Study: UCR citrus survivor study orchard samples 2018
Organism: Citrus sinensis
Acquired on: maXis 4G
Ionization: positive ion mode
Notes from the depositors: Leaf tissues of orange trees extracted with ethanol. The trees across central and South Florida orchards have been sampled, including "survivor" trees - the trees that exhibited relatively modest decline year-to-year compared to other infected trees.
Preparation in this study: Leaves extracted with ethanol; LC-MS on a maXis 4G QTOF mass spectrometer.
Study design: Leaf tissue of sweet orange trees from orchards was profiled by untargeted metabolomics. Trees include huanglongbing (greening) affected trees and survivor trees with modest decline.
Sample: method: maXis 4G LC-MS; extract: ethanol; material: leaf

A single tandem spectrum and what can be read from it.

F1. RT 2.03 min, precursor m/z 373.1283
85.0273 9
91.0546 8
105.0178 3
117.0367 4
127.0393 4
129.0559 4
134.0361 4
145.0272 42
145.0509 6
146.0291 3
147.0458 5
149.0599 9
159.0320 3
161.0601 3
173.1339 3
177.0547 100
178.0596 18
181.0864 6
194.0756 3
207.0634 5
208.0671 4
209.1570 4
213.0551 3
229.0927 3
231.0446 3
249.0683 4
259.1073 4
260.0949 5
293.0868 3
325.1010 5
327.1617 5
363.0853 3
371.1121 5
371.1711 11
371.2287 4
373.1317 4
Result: C20H21O7+; most likely C20H20O7 as [M+H]+. No structure assigned. Likely class: Cinnamic acids and derivatives.
Chance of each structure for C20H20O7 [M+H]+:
  COc1ccc(C(=O)COC(=O)C=Cc2ccc(O)c(OC)c2)c(OC)c1: 4%
  COc1cc(C=CC(=O)OC(Cc2ccc(C)c(O)c2)C(=O)O)ccc1O: 4%
  COc1cc(C=CC(=O)OC(Cc2ccc(O)c(C)c2)C(=O)O)ccc1O: 3%
  something else: 89%
Peak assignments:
  91.0546 C7H7+
  149.0599 C9H9O2+
  177.0547 C10H9O3+
  181.0864 C10H13O3+
  373.1317 precursor
